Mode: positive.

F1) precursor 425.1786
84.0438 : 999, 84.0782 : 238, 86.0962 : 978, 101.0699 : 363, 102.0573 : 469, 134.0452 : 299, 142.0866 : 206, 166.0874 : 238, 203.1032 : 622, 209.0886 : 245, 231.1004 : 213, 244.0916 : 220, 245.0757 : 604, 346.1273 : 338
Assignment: By mass alone: 142.0866 C7H12NO2+, 101.0699 C4H9N2O+, 86.0962 C5H12N+, 84.0438 C4H6NO+. Possible markers: 86.0962 (leucine or isoleucine immonium), 84.0438 (glutamate or glutamine fragment). It comes off at 94 s.

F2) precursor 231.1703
86.0960 : 999 = C5H12N+, 87.0967 : 85, 118.0862 : 75 = C5H12NO2+, 120.0856 : 39, 129.1016 : 37, 132.0432 : 41, 132.1019 : 77 = C6H14NO2+ (loss of C5H9NO), 146.0295 : 47, 160.1082 : 51, 168.0802 : 57, 185.1625 : 47, 186.1641 : 59, 213.1252 : 45, 231.1688 : 248 = precursor
Assignment: Tentative composition C11H23N2O3+. Possibly formed in the source. It comes off at 146 s.

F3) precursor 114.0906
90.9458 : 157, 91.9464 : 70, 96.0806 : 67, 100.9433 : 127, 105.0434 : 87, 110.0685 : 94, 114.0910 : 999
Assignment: Tentative composition C6H12NO+. Possibly formed in the source. It comes off at 159 s.

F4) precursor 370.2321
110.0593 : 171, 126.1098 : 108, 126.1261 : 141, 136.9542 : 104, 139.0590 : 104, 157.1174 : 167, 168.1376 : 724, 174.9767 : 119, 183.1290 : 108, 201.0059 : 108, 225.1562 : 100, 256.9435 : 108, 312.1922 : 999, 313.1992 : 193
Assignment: By mass alone: 126.1261 C8H16N+. It comes off at 174 s.

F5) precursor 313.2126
83.0476 : 139 = C5H7O+, 86.0955 : 135 = C5H12N+, 96.0782 : 128, 112.1111 : 231 = C7H14N+, 154.1220 : 935 = C9H16NO+, 155.1279 : 235, 168.1383 : 281 = C10H18NO+, 183.1277 : 114, 194.0431 : 121, 246.1225 : 132, 256.1904 : 117 = C14H26NO3+ (loss of C2H3NO), 260.8917 : 117, 271.1975 : 224, 313.2131 : 999 = precursor
Assignment: Tentative composition C16H29N2O4+. It comes off at 183 s.

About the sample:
Source given for the study: Homo sapiens
MS platform: maXis
Study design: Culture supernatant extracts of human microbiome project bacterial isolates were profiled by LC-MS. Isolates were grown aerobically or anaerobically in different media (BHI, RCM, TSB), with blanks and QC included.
Medium: reinforced clostridial medium
Setting: aerobic
Extract: SPE, 100% methanol elution
Strain: Streptococcus sp. BS29a
Material: culture supernatant
Method: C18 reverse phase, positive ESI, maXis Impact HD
Data set: HMP cultures full set
